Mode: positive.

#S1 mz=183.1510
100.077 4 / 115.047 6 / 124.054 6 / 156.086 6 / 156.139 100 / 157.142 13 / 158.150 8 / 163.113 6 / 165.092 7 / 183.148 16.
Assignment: Tentative composition C10H19N2O+. This scan alone may not settle the call. (p = 0.85). Elutes at 3.7 min.
Annotated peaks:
- 100.077 C5H10NO+ loss of C5H9N
- 156.139 C9H18NO+ loss of HCN
- 183.148 C10H19N2O+ (precursor)

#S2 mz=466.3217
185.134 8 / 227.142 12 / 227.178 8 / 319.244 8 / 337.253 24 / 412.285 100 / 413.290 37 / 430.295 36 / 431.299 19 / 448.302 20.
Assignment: Likely glycocholic acid, CC(CCC(=O)NCC(=O)O)C1CCC2C3C(O)CC4CC(O)CCC4(C)C3CC(O)C12C (C26H43NO6, [M+H]+). (p = 0.88). Elutes at 3.7 min.
Annotated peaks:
- 185.134 C14H17+
- 227.142 C16H19O+
- 227.178 C17H23+
- 319.244 C24H31+
- 337.253 C24H33O+
- 412.285 C26H38NO3+ loss of 3 H2O
- 430.295 C26H40NO4+ loss of 2 H2O
- 448.302 C26H42NO5+ loss of H2O
Ranked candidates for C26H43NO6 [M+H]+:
- glycocholic acid, CC(CCC(=O)NCC(=O)O)C1CCC2C3C(O)CC4CC(O)CCC4(C)C3CC(O)C12C: 0.88
- other: 0.12

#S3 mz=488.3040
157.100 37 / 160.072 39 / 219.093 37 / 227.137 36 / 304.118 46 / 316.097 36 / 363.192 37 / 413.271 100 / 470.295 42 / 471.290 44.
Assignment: Tentative composition C26H43NNaO6+. This scan alone may not settle the call. Elutes at 3.8 min.

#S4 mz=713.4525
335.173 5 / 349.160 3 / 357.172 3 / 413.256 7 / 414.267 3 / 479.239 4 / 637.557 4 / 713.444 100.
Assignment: C36H66NaO12+; most likely C36H66O12 as [M+Na]+. No structure assigned. This ion alone may not settle the call. (p = 0.70). Elutes at 6.7 min.

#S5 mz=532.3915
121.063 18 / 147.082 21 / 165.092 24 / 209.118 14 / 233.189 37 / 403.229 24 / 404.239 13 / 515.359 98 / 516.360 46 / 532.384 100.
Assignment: Likely CC(C)(C)CC(C)(C)c1ccc(OCCOCCOCCOCCOCCOCCOCCO)cc1 (C28H50O8, [M+NH4]+). Likely class: Benzene and substituted derivatives. (p = 0.73). Elutes at 6.9 min.
Annotated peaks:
- 121.063 C8H9O+
- 147.082 C10H11O+
- 165.092 C10H13O2+
- 209.118 C12H17O3+
- 233.189 C16H25O+ (*CCOc1ccc(C(C)(C)CC(C)(C)C)cc1)
- 403.229 C20H35O8+ (*c1ccc(OCCOCCOCCOCCOCCOCCOCCO)cc1)
- 515.359 C28H51O8+ loss of NH3
- 532.384 C28H54NO8+ (precursor)
Ranked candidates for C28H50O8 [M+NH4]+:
- CC(C)(C)CC(C)(C)c1ccc(OCCOCCOCCOCCOCCOCCOCCO)cc1: 0.73
- CCCCCC(C)(C)c1ccc(OCCOCCOCCOCCOCCOCCOCCO)cc1: 0.04
- other: 0.23

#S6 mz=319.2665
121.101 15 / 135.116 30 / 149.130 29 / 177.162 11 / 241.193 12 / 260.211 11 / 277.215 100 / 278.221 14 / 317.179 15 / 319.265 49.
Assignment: Composition C21H35O2+; not identified further. This scan alone may not settle the call. (p = 0.96). Elutes at 9.0 min.
Annotated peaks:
- 121.101 C9H13+
- 135.116 C10H15+
- 241.193 C18H25+ loss of C3H10O2
- 277.215 C18H29O2+ loss of C3H6
- 319.265 C21H35O2+ (precursor)

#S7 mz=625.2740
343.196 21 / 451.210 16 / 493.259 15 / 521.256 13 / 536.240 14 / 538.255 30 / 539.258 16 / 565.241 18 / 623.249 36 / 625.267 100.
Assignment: C35H37N4O7+; most likely C35H36N4O7 as [M+H]+. No structure assigned. (p = 0.86). Elutes at 9.5 min.
Annotated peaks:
- 539.258 C33H35N2O5+ loss of C2H2N2O2
- 565.241 C33H33N4O5+ loss of C2H4O2
- 625.267 C35H37N4O7+ (precursor)

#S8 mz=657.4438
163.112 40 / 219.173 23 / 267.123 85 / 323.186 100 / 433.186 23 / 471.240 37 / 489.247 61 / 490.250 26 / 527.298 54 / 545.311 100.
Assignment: [M+H]+ of C39H60O8; best candidate, uncertain: CC(C)(C)c1cc(CCC(=O)OCC(CO)(CO)COC(=O)CCc2cc(C(C)(C)C)c(O)c(C(C)(C)C)c2)cc(C(C)(C)C)c1O. Likely class: Benzene and substituted derivatives. This scan alone may not settle the call. (p = 0.53). Elutes at 9.7 min.
Annotated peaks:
- 163.112 C11H15O+
- 219.173 C15H23O+
- 267.123 C14H19O5+
- 323.186 C18H27O5+
- 433.186 C23H29O8+
- 471.240 C27H35O7+
- 489.247 C27H37O8+
- 527.298 C31H43O7+
- 545.311 C31H45O8+
Ranked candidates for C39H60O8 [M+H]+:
- CC(C)(C)c1cc(CCC(=O)OCC(CO)(CO)COC(=O)CCc2cc(C(C)(C)C)c(O)c(C(C)(C)C)c2)cc(C(C)(C)C)c1O: 0.53
- CC(C)(C)c1cc(CCC(=O)OCC(C)(COC(=O)CCc2cc(C(C)(C)C)c(O)c(C(C)(C)C)c2)C(O)O)cc(C(C)(C)C)c1O: 0.03
- other: 0.44

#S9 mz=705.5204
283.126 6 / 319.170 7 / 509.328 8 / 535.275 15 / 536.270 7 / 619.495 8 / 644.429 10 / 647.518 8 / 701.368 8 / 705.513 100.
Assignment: Tentative composition C36H74NaO11+. This ion alone may not settle the call. Elutes at 10.4 min.

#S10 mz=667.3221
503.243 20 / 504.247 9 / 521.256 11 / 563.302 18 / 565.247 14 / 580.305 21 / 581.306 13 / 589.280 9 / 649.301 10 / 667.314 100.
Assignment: Tentative composition C38H43N4O7+. (p = 0.67). Elutes at 11.2 min.
Annotated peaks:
- 521.256 C32H33N4O3+
- 565.247 C33H33N4O5+
- 589.280 C36H37N4O4+ loss of C2H6O3
- 649.301 C38H41N4O6+ loss of H2O
- 667.314 C38H43N4O7+ (precursor)
Ranked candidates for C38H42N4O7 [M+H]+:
- CCCOC(=O)CCC1C2=NC(=CC3=NC(=CC4=NC(=CC5=NC6=C2C(O)(C(=O)OC)OC(=O)C6=C5C)C(CC)=C4C)C(CC)=C3C)C1C (in silico): 0.10
- other: 0.90

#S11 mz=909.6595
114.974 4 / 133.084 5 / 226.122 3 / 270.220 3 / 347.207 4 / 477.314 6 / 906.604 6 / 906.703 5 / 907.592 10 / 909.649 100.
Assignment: Tentative composition C52H93O12+. This ion alone may not settle the call. Elutes at 11.2 min.

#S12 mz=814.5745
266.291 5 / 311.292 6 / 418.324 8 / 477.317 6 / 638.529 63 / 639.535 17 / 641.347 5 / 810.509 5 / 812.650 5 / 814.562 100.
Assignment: Tentative composition C44H80NO12+. This ion alone may not settle the call. (p = 0.61). Elutes at 11.3 min.
Annotated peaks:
- 311.292 C20H39O2+
- 477.317 C28H45O6+
- 814.562 C44H80NO12+ (precursor)

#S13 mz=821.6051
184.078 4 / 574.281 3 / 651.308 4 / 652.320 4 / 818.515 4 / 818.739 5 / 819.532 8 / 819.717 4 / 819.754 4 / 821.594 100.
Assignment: Tentative composition C46H87NaO8P+. This ion alone may not settle the call. Elutes at 11.3 min.

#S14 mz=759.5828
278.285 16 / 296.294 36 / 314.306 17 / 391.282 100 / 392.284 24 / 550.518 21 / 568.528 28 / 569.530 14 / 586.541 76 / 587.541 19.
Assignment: Tentative composition C44H80NaO8+. This scan alone may not settle the call. (p = 0.72). Elutes at 11.4 min.

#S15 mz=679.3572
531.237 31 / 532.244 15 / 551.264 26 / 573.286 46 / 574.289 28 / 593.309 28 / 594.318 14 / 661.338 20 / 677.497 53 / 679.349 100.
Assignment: C40H47N4O6+; most likely C40H46N4O6 as [M+H]+. No structure assigned. (p = 0.90). Elutes at 11.9 min.
Annotated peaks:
- 573.286 C36H37N4O3+
- 593.309 C36H41N4O4+ loss of C4H6O2
- 661.338 C40H45N4O5+ loss of H2O
- 679.349 C40H47N4O6+ (precursor)

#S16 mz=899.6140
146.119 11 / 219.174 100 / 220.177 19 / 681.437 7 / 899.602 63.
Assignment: Tentative composition C56H83O9+. (p = 0.67). Elutes at 11.9 min.
Annotated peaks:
- 219.174 C15H23O+
- 681.437 C41H61O8+
- 899.602 C56H83O9+ (precursor)
Ranked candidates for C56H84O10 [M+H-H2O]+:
- CC(C)(C)c1cc(CCC(=O)OCC(CO)(COC(=O)CCc2cc(C(C)(C)C)c(O)c(C(C)(C)C)c2)COC(=O)CCc2cc(C(C)(C)C)c(O)c(C(C)(C)C)c2)cc(C(C)(C)C)c1O: 0.32
- other: 0.68

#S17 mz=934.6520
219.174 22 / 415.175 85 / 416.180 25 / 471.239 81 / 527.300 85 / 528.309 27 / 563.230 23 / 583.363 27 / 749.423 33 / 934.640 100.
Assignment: Tentative composition C56H88NO10+. (p = 0.48). Elutes at 11.9 min.
Annotated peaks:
- 219.174 C15H23O+
- 415.175 C23H27O7+
- 471.239 C27H35O7+
- 527.300 C31H43O7+
- 528.309 C34H42NO4+
- 583.363 C35H51O7+
- 749.423 C44H61O10+
- 934.640 C56H88NO10+ (precursor)

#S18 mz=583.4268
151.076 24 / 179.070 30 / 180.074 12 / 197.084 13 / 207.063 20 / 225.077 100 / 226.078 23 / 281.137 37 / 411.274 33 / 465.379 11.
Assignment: Tentative composition C33H59O8+. This ion alone may not settle the call. (p = 0.63). Elutes at 12.0 min.
Annotated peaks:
- 151.076 C9H11O2+
- 179.070 C10H11O3+
- 207.063 C11H11O4+
- 225.077 C11H13O5+
- 281.137 C15H21O5+
- 411.274 C23H39O6+
- 465.379 C25H53O7+

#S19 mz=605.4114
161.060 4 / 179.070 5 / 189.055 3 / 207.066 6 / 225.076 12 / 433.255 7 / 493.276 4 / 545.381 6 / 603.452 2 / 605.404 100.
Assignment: Tentative composition C33H58NaO8+. (p = 0.63). Elutes at 12.0 min.
Annotated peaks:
- 161.060 C10H9O2+
- 189.055 C11H9O3+
- 207.066 C11H11O4+
- 433.255 C23H38NaO6+
- 493.276 C25H42NaO8+
- 545.381 C31H54NaO6+ loss of C2H4O2
- 605.404 C33H58NaO8+ (precursor)

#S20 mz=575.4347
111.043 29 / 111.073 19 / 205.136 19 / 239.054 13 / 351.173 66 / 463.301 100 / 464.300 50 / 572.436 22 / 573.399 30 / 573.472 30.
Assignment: Tentative composition C33H60NaO6+. This scan alone may not settle the call. Elutes at 13.2 min.

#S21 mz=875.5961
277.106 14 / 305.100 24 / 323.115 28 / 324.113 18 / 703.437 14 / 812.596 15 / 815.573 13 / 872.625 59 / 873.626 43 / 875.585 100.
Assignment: Tentative composition C48H84NaO12+. (p = 0.57). Elutes at 13.4 min.
Annotated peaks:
- 323.115 C16H19O7+
- 703.437 C38H64NaO10+
- 875.585 C48H84NaO12+ (precursor)

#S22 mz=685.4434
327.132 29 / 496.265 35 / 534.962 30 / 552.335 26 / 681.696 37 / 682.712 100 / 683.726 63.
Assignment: Tentative composition C42H63NaO4P+. This ion alone may not settle the call. Elutes at 14.0 min.

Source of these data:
Organism or sample type: Cyanobacteria
MS platform: maXis
Preparation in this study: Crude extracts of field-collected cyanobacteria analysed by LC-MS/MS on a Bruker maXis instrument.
Study design: A crude extract library of field-collected marine cyanobacteria from Panama and the Red Sea, profiled by LC-MS/MS for natural product discovery. Each run is a different field collection, with no designed comparison between groups.
Sample metadata: material: field-collected marine cyanobacteria crude extract; method: maXis LC-MS/MS
Data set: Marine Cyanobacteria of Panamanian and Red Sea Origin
